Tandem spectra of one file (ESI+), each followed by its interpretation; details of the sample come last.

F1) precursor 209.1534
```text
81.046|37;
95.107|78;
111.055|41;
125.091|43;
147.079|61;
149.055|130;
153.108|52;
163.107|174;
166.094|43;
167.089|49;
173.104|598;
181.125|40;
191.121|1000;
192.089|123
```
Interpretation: Composition C13H21O2+; not identified further. A better scan would help confirm this. Some main peaks are unassigned, so the spectrum may be mixed. Retention time: 30.4 min.

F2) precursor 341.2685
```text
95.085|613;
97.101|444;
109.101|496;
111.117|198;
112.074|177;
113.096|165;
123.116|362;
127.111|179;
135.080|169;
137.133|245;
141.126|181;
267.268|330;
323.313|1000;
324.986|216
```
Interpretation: Neutral losses: C2H2O3 to 267.268. Low-mass fragments fit 109.101 C8H13+, 97.101 C7H13+, 95.085 C7H11+. Retention time: 30.6 min.

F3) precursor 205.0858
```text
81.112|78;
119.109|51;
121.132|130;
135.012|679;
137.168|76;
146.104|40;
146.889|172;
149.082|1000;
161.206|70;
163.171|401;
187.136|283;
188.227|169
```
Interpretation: Composition C12H13O3+; not identified further. A better scan would help confirm this. Some main peaks are unassigned, so the spectrum may be mixed. Retention time: 30.8 min.

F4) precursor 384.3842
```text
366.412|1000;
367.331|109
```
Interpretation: Tentative composition C24H50NO2+. Some main peaks are unassigned, so the spectrum may be mixed. Retention time: 30.9 min.

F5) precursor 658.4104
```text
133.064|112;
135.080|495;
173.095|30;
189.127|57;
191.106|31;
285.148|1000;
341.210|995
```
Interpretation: C41H56NO6+; most likely C41H52O6 as [M+NH4]+. No structure assigned. Likely class: Benzene and substituted derivatives. Estimated probability 0.87. Retention time: 30.9 min.
Ranked candidates for C41H52O6 [M+NH4]+: CC(C)(C)c1ccc(OCC(O)COc2ccc(C(C)(C)c3ccc(OCC(O)COc4ccc(C(C)(C)C)cc4)cc3)cc2)cc1 (in silico), p=0.22; something else, p=0.78

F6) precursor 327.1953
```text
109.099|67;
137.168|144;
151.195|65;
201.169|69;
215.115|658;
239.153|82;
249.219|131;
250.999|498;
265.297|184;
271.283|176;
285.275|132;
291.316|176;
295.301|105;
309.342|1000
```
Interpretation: Composition C21H27O3+; not identified further. A better scan would help confirm this. Retention time: 31.0 min.

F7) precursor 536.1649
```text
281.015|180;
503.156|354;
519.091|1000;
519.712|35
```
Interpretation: Likely siloxane background ion. A better scan would help confirm this. Estimated probability 0.93. Retention time: 31.0 min.

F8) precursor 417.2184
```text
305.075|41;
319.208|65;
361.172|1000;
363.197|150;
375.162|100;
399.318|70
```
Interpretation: Formula candidates: C23H33N2O3S+ (56% of fragment height). Retention time: 31.1 min.

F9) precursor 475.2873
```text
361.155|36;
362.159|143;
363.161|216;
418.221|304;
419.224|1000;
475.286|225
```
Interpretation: Neutral losses: C4H8 to 419.224. Formula candidates: C24H43O9+ (71% of fragment height). Retention time: 31.3 min.

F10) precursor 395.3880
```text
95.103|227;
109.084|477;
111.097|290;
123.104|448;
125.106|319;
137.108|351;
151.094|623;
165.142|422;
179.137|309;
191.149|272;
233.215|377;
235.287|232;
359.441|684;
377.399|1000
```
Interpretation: Composition C26H51O2+; not identified further. A better scan would help confirm this. Some main peaks are unassigned, so the spectrum may be mixed. Retention time: 31.4 min.

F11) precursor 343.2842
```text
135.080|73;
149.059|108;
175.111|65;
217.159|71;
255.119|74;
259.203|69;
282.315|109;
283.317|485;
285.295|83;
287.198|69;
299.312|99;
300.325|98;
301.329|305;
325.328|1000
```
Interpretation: Not annotated. Retention time: 31.5 min.

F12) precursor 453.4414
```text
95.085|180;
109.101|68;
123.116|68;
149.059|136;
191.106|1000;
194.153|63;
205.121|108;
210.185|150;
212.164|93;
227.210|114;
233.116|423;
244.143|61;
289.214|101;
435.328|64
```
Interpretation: Low-mass fragments fit 123.116 C9H15+, 109.101 C8H13+, 95.085 C7H11+. Retention time: 31.6 min.

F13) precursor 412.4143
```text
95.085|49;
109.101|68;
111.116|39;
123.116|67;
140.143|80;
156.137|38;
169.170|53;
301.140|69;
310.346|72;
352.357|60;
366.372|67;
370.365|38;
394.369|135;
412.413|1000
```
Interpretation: Neutral losses: C2H6O to 366.372. Tentative composition C26H54NO2+. A better scan would help confirm this. Estimated probability 0.75. Retention time: 31.6 min.

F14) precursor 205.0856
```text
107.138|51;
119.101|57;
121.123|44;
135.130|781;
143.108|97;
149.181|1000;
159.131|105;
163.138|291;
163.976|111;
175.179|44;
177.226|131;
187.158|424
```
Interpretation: Composition C12H13O3+; not identified further. A better scan would help confirm this. Some main peaks are unassigned, so the spectrum may be mixed. Retention time: 31.8 min.

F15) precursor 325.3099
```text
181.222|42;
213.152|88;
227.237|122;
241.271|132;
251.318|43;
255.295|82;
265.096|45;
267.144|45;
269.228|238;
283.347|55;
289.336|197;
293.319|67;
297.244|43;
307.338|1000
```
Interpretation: Composition C21H41O2+; not identified further. A better scan would help confirm this. Some main peaks are unassigned, so the spectrum may be mixed. Retention time: 31.8 min.

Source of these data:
Sample origin: Homo sapiens
MS platform: LTQ Orbitrap Velos
Study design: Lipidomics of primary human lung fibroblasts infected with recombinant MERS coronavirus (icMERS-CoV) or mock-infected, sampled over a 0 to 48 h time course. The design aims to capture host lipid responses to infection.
Sample metadata: material: primary lung fibroblasts; treatment: icMERS-CoV infection; time: 24 h; method: lipidomics LC-MS/MS, HSST3 column, positive mode
Project: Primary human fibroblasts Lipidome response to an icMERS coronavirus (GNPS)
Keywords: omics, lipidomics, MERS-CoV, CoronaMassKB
